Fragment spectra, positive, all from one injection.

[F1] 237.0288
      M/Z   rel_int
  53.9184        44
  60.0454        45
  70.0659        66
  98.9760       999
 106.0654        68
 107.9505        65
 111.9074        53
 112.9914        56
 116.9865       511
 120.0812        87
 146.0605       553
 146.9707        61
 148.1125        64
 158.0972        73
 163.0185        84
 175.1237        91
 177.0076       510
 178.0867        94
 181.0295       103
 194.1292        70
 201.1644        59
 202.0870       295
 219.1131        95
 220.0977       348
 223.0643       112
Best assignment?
Probably not a sample metabolite as such: calcium adduct ion, CaC7H12NO4Na+. Confidence 0.77. tR 3.5 min.

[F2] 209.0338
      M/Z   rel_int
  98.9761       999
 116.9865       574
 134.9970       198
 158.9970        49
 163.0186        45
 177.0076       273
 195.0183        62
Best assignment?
Probably not a sample metabolite as such: calcium adduct ion, CaC5H13O6+. Confidence 0.86. tR 3.5 min.

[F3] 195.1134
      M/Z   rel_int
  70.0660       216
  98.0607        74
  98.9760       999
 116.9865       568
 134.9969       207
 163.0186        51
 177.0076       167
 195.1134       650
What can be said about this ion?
Ion formula probably C10H15N2O2+. Some main peaks are unassigned, so the spectrum may be mixed. tR 3.5 min.

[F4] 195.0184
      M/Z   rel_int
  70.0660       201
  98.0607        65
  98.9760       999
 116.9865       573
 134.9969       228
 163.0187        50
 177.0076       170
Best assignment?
Probably not a sample metabolite as such: calcium adduct ion, CaC4H11O6+. Confidence 0.76. tR 3.6 min.

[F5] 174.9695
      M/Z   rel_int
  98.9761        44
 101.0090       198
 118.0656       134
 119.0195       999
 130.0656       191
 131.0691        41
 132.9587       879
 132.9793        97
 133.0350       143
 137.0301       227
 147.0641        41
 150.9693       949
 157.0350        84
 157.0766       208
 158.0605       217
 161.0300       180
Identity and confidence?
Probably not a sample metabolite as such: iron adduct ion, FeC4H7O4+. Confidence 0.69. tR 3.6 min.

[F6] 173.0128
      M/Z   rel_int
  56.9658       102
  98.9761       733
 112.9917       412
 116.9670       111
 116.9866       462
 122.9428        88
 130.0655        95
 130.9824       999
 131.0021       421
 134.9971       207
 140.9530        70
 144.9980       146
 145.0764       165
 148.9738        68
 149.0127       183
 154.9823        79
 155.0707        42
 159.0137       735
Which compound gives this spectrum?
Mass differences fit C2H2O to 131.0021, C2H4O2 to 112.9917. No formula scored well. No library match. tR 3.6 min.

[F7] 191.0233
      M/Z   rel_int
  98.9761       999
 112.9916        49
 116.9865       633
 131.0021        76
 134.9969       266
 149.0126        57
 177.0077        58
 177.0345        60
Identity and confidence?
Probably not a sample metabolite as such: calcium adduct ion, CaC5H11O5+. Confidence 0.88. tR 3.6 min.

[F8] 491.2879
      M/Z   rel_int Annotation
  70.0660       598  C4H8N+
 136.0763       136 C8H10NO+
 213.1240       140 C10H17N2O3+
 229.1554       999 C11H21N2O3+
 235.1446       102 C13H19N2O2+
What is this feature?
Ion formula probably C25H39N4O6+. Confidence 0.89. tR 3.6 min.

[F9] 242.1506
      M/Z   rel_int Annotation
  84.0452       253 C4H6NO+
  84.0816        58 C5H10N+
  86.0972       999 C5H12N+
 129.0664       118 C5H9N2O2+
 141.0661        74 C6H9N2O2+
 141.1025        86 C7H13N2O+
 197.1291       882 C10H17N2O2+
 197.1655        94
 225.1240       957 C11H17N2O3+
 225.1604       510
What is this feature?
[M+H]+ of C11H19N3O3; a weak lead is CC(C)CC1NC(=O)C(CCC(N)=O)NC1=O or something close to it. Class: Carboxylic acids and derivatives. Confidence 0.62. tR 3.6 min.
Ranked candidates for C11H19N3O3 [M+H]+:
- CC(C)CC1NC(=O)C(CCC(N)=O)NC1=O 0.62
- 3-(5-butan-2-yl-3,6-dioxopiperazin-2-yl)propanamide, CCC(C)C1NC(=O)C(CCC(N)=O)NC1=O (in silico) 0.03
- none of these 0.35

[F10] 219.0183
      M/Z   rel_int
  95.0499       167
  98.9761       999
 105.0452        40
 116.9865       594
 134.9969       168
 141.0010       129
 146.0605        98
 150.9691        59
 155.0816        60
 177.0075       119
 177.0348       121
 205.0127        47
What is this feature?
Mass differences fit C2H2O to 177.0075. Formula candidates: C4H13O6P2+ (score 0.12, explains 28%). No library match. tR 3.6 min.

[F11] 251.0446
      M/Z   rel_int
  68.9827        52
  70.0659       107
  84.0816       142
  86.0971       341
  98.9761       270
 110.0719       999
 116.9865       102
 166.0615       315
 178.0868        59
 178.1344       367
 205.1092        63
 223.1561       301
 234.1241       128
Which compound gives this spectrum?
Low-mass fragments fit 110.0719 C5H8N3+, 86.0971 C5H12N+, 70.0659 C4H8N+. Possible markers: 110.0719 (histidine immonium), 86.0971 (leucine or isoleucine immonium). No formula scored well. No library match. tR 3.6 min.

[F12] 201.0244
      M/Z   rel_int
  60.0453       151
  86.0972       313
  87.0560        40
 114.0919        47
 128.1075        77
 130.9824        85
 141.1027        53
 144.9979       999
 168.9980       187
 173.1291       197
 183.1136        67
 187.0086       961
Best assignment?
Mass differences fit CH4O to 168.9980. No formula scored well. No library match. tR 3.6 min.

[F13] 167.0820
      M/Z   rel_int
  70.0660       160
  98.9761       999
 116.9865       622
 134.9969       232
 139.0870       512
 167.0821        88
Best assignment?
Ion formula probably C8H11N2O2+. Some main peaks are unassigned, so the spectrum may be mixed. tR 3.7 min.

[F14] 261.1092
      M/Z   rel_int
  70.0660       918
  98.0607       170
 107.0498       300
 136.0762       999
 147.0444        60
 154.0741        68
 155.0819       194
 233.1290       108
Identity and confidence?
Low-mass fragments fit 155.0819 C7H11N2O2+, 107.0498 C7H7O+, 98.0607 C5H8NO+. No formula scored well. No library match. tR 3.7 min.

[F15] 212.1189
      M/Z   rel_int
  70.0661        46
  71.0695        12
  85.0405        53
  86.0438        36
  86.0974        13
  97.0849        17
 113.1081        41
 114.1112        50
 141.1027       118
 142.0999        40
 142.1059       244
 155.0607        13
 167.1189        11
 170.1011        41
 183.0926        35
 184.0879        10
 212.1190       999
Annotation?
Ion formula probably C13H14N3+. tR 3.7 min.

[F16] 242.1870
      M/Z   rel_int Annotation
  84.0452       319 C4H6NO+
  84.0815       136 C5H10N+
  86.0972       991 C5H12N+
 112.0763        43 C6H10NO+
 113.0353        49 C4H5N2O2+
 113.1078        57 C6H13N2+
 129.0664       116 C5H9N2O2+
 129.1027        56 C6H13N2O+
 141.0661       106 C6H9N2O2+
 141.1026       156 C7H13N2O+
 169.0975        78 C8H13N2O2+
 197.1292       891 C10H17N2O2+
 197.1655       172 C11H21N2O+
 225.1240       999
 225.1604       985 C12H21N2O2+
 242.1870       824 C12H24N3O2+ (precursor)
Which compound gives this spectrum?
Ion formula C12H24N3O2+; adduct and structure open. Class: Carboximidic acids and derivatives. Confidence 0.94. tR 3.7 min.
Ranked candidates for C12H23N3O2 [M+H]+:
- 3-(4-aminobutyl)-6-(2-methylpropyl)piperazine-2,5-dione, CC(C)CC1NC(=O)C(CCCCN)NC1=O 0.19
- 3-(4-aminobutyl)-6-[(2S)-butan-2-yl]piperazine-2,5-dione, CCC(C)C1NC(=O)C(CCCCN)NC1=O (in silico) 0.04
- none of these 0.77

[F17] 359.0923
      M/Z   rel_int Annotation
  70.0660        86
  98.9761        99
 299.0705        86 C20H11O3+
 317.0816       999 C20H13O4+
 335.0925       477
 359.0922       270 C22H15O5+ (precursor)
Which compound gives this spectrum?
Ion formula probably C22H15O5+. Confidence 0.66. tR 3.7 min.

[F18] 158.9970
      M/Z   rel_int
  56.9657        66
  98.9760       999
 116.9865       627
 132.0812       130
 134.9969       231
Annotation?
Likely inorganic or metal-containing ion. Confidence 0.80. tR 3.7 min.

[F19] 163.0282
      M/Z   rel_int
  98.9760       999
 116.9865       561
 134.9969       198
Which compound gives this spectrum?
Likely inorganic or metal-containing ion. Confidence 0.80. tR 3.7 min.

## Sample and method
Sample origin: Rahnella aquatilis
MS platform: Q Exactive
Study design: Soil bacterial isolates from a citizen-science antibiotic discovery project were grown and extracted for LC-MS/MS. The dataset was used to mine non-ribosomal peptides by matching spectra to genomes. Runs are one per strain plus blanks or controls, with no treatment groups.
Preparation in this study: Strains cultured, extracted and analyzed by LC-MS/MS on a Q Exactive.
Strain: DSM 4594
Data set: Tiny Earth JGI strains Batch 1
Keywords: Tiny Earth, JGI, Antibiotic Discovery
